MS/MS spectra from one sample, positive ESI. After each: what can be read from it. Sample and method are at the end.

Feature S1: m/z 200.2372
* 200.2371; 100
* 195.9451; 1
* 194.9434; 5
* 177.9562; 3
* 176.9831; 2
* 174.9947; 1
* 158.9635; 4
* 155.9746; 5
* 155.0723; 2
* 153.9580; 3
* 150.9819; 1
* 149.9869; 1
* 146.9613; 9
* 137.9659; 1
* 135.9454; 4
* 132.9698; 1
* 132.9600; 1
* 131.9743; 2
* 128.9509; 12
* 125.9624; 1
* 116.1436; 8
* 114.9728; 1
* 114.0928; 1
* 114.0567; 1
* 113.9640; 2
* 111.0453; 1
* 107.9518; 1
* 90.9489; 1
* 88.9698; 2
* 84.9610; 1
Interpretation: Likely inorganic or metal-containing ion. A better scan would help confirm this. Confidence 0.77. tR 11.8 min.

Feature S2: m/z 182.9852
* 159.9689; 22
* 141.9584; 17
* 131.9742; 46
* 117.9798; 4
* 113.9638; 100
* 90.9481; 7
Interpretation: Likely inorganic or metal-containing ion. Confidence 0.80. tR 11.8 min.

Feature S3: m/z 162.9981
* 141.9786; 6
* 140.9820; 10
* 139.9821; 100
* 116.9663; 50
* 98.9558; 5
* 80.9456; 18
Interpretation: Likely inorganic or metal-containing ion. Confidence 0.80. tR 11.8 min.

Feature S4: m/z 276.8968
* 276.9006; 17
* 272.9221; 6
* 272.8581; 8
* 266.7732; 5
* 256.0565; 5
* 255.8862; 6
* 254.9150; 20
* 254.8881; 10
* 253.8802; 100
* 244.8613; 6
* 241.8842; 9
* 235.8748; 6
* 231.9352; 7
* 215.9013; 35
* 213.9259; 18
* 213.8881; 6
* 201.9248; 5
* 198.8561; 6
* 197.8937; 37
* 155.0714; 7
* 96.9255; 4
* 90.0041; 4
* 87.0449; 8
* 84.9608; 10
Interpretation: Likely inorganic or metal-containing ion. Confidence 0.80. tR 11.8 min.

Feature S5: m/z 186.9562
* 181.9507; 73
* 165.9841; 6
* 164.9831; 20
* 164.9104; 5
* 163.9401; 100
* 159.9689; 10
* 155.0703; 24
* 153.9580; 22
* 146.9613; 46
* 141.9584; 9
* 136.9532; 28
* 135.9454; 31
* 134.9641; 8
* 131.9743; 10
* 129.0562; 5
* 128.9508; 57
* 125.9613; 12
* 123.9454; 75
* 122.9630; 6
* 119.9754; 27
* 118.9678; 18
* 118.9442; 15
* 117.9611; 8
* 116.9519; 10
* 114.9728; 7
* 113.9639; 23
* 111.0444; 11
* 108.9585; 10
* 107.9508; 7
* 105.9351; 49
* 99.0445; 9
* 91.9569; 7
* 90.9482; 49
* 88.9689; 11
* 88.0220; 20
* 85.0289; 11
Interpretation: Likely inorganic or metal-containing ion. Confidence 0.80. tR 11.8 min.

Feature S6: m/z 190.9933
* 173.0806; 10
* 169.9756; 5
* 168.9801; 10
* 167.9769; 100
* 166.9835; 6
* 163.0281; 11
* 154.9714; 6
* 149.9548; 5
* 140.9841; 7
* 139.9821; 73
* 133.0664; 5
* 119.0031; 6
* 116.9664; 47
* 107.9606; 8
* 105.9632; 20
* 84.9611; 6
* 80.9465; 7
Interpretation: Likely inorganic or metal-containing ion. Confidence 0.80. tR 11.8 min.

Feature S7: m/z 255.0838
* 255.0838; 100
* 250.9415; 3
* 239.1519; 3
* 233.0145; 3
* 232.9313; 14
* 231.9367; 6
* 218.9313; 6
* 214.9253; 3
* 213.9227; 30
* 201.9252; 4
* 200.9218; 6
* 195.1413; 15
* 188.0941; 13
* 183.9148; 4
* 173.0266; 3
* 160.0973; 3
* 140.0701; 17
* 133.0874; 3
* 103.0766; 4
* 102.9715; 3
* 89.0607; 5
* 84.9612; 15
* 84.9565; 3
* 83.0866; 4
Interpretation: Likely inorganic or metal-containing ion. A better scan would help confirm this. Confidence 0.75. tR 11.8 min.

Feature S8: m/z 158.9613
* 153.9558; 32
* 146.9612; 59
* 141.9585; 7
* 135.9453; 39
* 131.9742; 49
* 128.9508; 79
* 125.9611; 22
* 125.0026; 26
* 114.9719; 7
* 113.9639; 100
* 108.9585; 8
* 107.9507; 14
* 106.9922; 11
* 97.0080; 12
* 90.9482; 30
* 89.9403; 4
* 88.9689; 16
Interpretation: Likely inorganic or metal-containing ion. Confidence 0.80. tR 11.8 min.

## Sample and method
Organism: Homo sapiens
MS platform: Q Exactive
Preparation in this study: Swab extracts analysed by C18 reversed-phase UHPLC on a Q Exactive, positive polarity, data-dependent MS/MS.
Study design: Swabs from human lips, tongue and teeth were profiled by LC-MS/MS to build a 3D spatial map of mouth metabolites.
Method: C18 RP-UHPLC, Q Exactive, positive mode
Material: mouth swab
Project: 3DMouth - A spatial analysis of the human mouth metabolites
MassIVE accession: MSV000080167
